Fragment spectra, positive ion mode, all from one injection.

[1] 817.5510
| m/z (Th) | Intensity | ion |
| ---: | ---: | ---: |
| 217.158 | 9 | C15H21O+ |
| 219.174 | 49 | C15H23O+ |
| 346.176 | 11 | C18H24N3O4+ |
| 564.346 | 44 | C33H46N3O5+ |
| 632.337 | 13 |  |
| 688.402 | 18 |  |
| 744.465 | 12 |  |
| 759.578 | 4 |  |
| 782.512 | 20 | C48H68N3O6+ loss of H2O + NH3 |
| 817.552 | 100 | precursor |
Annotation: Likely formula C48H69N3O7 ([M+NH4]+, ion C48H73N4O7+). Class: Benzene and substituted derivatives. Retention 5.3 min.
Candidates for C48H69N3O7 [M+NH4]+, with the chance of each: CC(C)(C)c1cc(Cn2c(=O)n(Cc3cc(C(C)(C)C)c(O)c(C(C)(C)C)c3)c(=O)n(C(O)c3cc(C(C)(C)C)c(O)c(C(C)(C)C)c3)c2=O)cc(C(C)(C)C)c1O (in silico) (0.12) | CC(C)(C)c1cc(Cn2c(=O)n(Cc3cc(C(C)(C)C)c(O)c(C(C)(C)C)c3)c(=O)n(Cc3cc(C(C)(C)C)c(O)c(C(C)(C)CO)c3)c2=O)cc(C(C)(C)C)c1O (in silico) (0.04) | none of these (0.84)

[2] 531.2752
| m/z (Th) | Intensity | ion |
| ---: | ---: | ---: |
| 119.085 | 55 | C9H11+ |
| 133.064 | 12 | C9H9O+ |
| 235.148 | 4 | C18H19+ |
| 237.164 | 1 |  |
| 243.102 | 2 | C15H15O3+ |
| 263.127 | 8 | C15H19O4+ |
| 307.119 | 6 | C16H19O6+ |
| 397.203 | 12 | C24H29O5+ |
| 411.181 | 10 | C24H27O6+ |
| 531.276 | 100 | precursor |
Annotation: Tentative composition C33H39O6+. Another ion of the same compound would help confirm this. Retention 2.2 min.

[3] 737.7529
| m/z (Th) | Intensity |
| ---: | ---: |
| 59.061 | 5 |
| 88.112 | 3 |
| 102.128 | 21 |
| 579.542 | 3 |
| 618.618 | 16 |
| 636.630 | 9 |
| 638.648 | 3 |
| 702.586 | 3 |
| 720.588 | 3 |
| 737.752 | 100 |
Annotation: Tentative formulas, best first: C47H97N2O3+, score 0.13. Low-mass fragments fit 102.128 C6H16N+, 88.112 C5H14N+. Retention 8.6 min.

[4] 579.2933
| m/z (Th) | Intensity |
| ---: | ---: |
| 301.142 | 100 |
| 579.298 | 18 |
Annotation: Tentative composition C32H44NaO8+. This scan alone may not settle the call. Retention 11.0 min.

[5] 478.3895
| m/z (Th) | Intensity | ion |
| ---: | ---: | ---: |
| 88.074 | 8 |  |
| 88.112 | 95 | C5H14N+ |
| 165.086 | 5 |  |
| 418.107 | 3 |  |
| 443.360 | 9 |  |
| 450.217 | 4 |  |
| 460.380 | 6 | C29H50NO3+ loss of H2O |
| 461.187 | 4 |  |
| 461.348 | 5 |  |
| 478.390 | 100 | precursor |
Annotation: Ion formula C29H52NO4+; adduct and structure open. This scan alone may not settle the call. Retention 2.9 min.

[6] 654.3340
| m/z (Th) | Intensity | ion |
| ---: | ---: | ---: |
| 337.025 | 3 |  |
| 393.088 | 4 |  |
| 469.118 | 3 |  |
| 525.182 | 11 | C25H35O8P2+ |
| 581.244 | 31 | C29H43O8P2+ loss of C4H11N |
| 637.307 | 100 | C33H51O8P2+ loss of NH3 |
| 654.333 | 14 | precursor |
Annotation: Tentatively CC(C)(C)c1ccc(OP2(=O)OCC3(CO2)COP(=O)(Oc2ccc(C(C)(C)C)cc2C(C)(C)C)OC3)c(C(C)(C)C)c1 (C33H50O8P2, [M+NH4]+). Retention 2.5 min.
Candidates for C33H50O8P2 [M+NH4]+, with the chance of each: CC(C)(C)c1ccc(OP2(=O)OCC3(CO2)COP(=O)(Oc2ccc(C(C)(C)C)cc2C(C)(C)C)OC3)c(C(C)(C)C)c1 (0.63) | none of these (0.37)

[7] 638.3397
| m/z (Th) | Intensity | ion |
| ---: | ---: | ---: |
| 223.052 | 7 | C11H12O3P+ |
| 271.206 | 10 | C19H27O+ |
| 279.115 | 10 |  |
| 335.178 | 15 |  |
| 453.124 | 13 | C21H27O7P2+ |
| 509.186 | 28 | C25H35O7P2+ |
| 565.248 | 39 | C29H43O7P2+ loss of C4H11N |
| 621.311 | 100 | C33H51O7P2+ loss of NH3 |
| 622.949 | 4 |  |
| 638.338 | 12 | precursor |
Annotation: Tentative composition C33H54NO7P2+. Retention 4.8 min.
Candidates for C33H50O7P2 [M+NH4]+, with the chance of each: CC(C)(C)c1ccc(OP2OCC3(CO2)COP(=O)(Oc2ccc(C(C)(C)C)cc2C(C)(C)C)OC3)c(C(C)(C)C)c1 (0.39) | none of these (0.61)

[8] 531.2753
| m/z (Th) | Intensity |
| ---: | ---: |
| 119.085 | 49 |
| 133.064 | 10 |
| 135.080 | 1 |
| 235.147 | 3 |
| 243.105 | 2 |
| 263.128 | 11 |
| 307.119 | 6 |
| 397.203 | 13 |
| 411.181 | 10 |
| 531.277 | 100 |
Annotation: Tentative formulas, best first: C25H43N2O8S+, score 0.10. Low-mass fragments fit 119.085 C9H11+. Retention 2.6 min.

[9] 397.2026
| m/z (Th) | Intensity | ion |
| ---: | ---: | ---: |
| 101.023 | 4 | C4H5O3+ |
| 107.085 | 11 | C8H11+ |
| 119.085 | 21 | C9H11+ |
| 133.064 | 15 | C9H9O+ |
| 135.080 | 29 | C9H11O+ |
| 149.095 | 4 | C10H13O+ |
| 199.111 | 6 | C14H15O+ |
| 207.101 | 29 | C12H15O3+ |
| 263.128 | 29 | C15H19O4+ |
| 397.202 | 100 | precursor |
Annotation: Tentative composition C24H29O5+. Retention 1.2 min.
Candidates for C24H30O6 [M+H-H2O]+, with the chance of each: Dimethyldibenzylidene sorbitol, Cc1ccc(C2OC3COC(c4ccc(C)c(C)c4)OC3C(C(O)CO)O2)cc1C (0.10) | Cc1cc(C)cc(C2OC3COC(c4cc(C)cc(C)c4)OC3C(C(O)CO)O2)c1 (0.03) | none of these (0.87)

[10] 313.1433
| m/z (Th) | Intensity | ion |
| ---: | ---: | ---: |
| 55.057 | 3 |  |
| 65.037 | 3 |  |
| 91.055 | 65 | C7H7+ |
| 149.023 | 100 | C8H5O3+ |
| 205.086 | 26 | C12H13O3+ |
| 253.214 | 3 |  |
| 263.242 | 3 |  |
| 295.193 | 3 |  |
| 296.202 | 4 |  |
| 313.144 | 41 | precursor |
Annotation: [M+H]+ of C19H20O4; probably Benzyl butyl phthalate, CCCCOC(=O)c1ccccc1C(=O)OCc1ccccc1 or a near isomer. Retention 2.9 min.
Candidates for C19H20O4 [M+H]+, with the chance of each: Benzyl butyl phthalate, CCCCOC(=O)c1ccccc1C(=O)OCc1ccccc1 (0.45) | none of these (0.55)

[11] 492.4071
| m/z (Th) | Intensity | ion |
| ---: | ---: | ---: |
| 102.091 | 2 |  |
| 102.128 | 100 | C6H16N+ |
| 391.291 | 7 |  |
| 411.090 | 6 |  |
| 419.232 | 3 |  |
| 432.245 | 2 |  |
| 433.274 | 2 |  |
| 457.341 | 6 |  |
| 475.304 | 2 |  |
| 492.404 | 81 | precursor |
Annotation: Tentative composition C30H54NO4+. This scan alone may not settle the call. Retention 3.4 min.

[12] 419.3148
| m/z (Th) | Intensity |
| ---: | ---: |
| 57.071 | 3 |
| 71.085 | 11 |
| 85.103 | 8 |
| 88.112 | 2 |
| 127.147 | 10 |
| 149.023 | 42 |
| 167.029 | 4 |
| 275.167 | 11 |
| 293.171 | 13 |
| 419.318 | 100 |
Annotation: Tentative formulas, best first: C24H44NaO4+, score 0.15. Low-mass fragments fit 127.147 C9H19+, 71.085 C5H11+, 57.071 C4H9+. Retention 4.3 min.

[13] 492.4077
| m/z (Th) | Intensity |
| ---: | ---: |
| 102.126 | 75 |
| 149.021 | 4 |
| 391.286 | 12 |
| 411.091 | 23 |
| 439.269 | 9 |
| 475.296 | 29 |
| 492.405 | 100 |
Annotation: Tentative composition C30H54NO4+. This scan alone may not settle the call. Retention 7.9 min.

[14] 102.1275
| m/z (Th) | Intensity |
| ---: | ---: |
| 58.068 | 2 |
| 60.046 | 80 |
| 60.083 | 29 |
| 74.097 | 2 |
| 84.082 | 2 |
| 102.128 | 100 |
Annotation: Tentative composition C6H16N+. Retention 3.1 min.

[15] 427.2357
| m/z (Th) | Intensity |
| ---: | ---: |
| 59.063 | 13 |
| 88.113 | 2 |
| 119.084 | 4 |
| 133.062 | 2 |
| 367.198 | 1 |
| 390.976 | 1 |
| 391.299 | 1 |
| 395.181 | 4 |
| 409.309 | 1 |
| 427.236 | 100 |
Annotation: Low-mass fragments fit 88.113 C5H14N+. Retention 1.1 min.

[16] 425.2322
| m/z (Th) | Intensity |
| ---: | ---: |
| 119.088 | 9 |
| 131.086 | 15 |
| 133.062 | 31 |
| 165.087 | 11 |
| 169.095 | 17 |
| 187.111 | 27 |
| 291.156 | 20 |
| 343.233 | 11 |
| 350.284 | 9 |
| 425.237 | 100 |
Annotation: Low-mass fragments fit 131.086 C10H11+. Retention 1.1 min.

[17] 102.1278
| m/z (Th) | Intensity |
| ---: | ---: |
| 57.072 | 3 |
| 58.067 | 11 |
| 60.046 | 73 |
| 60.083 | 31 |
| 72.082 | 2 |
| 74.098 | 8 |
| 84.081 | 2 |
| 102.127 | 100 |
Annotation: Tentative composition C6H16N+. Some main peaks are unassigned, so the spectrum may be mixed. Retention 11.4 min.

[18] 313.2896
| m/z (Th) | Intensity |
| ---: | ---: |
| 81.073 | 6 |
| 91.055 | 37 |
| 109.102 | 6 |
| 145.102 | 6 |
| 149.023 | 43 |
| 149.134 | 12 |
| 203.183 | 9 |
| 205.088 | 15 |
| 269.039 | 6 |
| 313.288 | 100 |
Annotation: Low-mass fragments fit 145.102 C11H13+, 109.102 C8H13+, 91.055 C7H7+. Possible markers: 91.055 (benzyl or tropylium). Retention 10.9 min.

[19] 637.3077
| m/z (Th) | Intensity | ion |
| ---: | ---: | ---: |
| 337.024 | 4 |  |
| 393.084 | 5 | C15H23O8P2+ |
| 469.120 | 3 |  |
| 525.181 | 15 | C25H35O8P2+ |
| 581.245 | 49 | C29H43O8P2+ loss of C4H8 |
| 637.307 | 100 | precursor |
Annotation: Tentative composition C33H51O8P2+. Another ion of the same compound would help confirm this. Retention 2.7 min.

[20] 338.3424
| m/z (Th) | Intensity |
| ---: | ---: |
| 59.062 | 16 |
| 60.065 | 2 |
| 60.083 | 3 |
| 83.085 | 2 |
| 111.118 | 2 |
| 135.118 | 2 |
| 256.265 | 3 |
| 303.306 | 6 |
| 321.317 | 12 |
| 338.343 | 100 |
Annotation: Ion formula C22H44NO+; adduct and structure open. Retention 4.4 min.

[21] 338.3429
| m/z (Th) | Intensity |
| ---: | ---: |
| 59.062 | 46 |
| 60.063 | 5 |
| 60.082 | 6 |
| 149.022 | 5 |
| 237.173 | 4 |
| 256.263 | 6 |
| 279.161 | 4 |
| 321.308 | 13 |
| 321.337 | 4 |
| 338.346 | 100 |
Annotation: Unassigned. Retention 3.9 min.

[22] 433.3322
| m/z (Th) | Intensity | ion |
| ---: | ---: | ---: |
| 71.088 | 8 |  |
| 85.102 | 10 | C6H13+ |
| 127.147 | 5 |  |
| 141.163 | 9 | C10H21+ |
| 149.023 | 33 | C8H5O3+ |
| 275.163 | 8 | C17H23O3+ |
| 289.181 | 8 | C18H25O3+ |
| 293.173 | 6 | C17H25O4+ |
| 416.217 | 5 |  |
| 433.333 | 100 | precursor |
Annotation: Likely formula C27H44O4 ([M+H]+, ion C27H45O4+). Class: Benzene and substituted derivatives. Retention 5.0 min.
Candidates for C27H44O4 [M+H]+, with the chance of each: 2-O-decyl 1-O-nonyl benzene-1,2-dicarboxylate, CCCCCCCCCCOC(=O)c1ccccc1C(=O)OCCCCCCCCC (0.30) | CC(C)CCCCCCCOC(=O)c1ccccc1C(=O)OCCCCCCC(C)C (0.03) | CC(CCCOC(=O)c1ccccc1C(=O)OCCC(C)CC(C)(C)C)CC(C)(C)C (in silico) (0.03) | none of these (0.64)

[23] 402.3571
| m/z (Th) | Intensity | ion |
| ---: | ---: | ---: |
| 174.147 | 11 |  |
| 174.969 | 3 |  |
| 269.247 | 19 | C17H33O2+ |
| 311.294 | 3 | C20H39O2+ loss of C3H9NO2 |
| 313.308 | 2 | C20H41O2+ loss of C3H7NO2 |
| 342.091 | 6 |  |
| 367.304 | 4 |  |
| 384.346 | 4 | C23H46NO3+ loss of H2O |
| 385.330 | 7 | C23H45O4+ loss of NH3 |
| 402.360 | 100 | precursor |
Annotation: Tentative composition C23H48NO4+. This scan alone may not settle the call. Retention 3.0 min.

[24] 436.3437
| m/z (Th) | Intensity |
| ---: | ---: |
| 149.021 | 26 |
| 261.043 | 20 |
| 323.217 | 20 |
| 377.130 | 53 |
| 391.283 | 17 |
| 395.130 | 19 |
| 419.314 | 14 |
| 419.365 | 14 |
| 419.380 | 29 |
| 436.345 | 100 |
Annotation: Losses from the precursor: NH3 to 419.314, C2H7N to 391.283. Retention 3.3 min.

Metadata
Organism: Homo sapiens
Sample: method: reversed-phase LC-MS QTOF positive mode; neuropathy: Neuropathy; material: plasma; clinical group: Pre-diabetic
Study: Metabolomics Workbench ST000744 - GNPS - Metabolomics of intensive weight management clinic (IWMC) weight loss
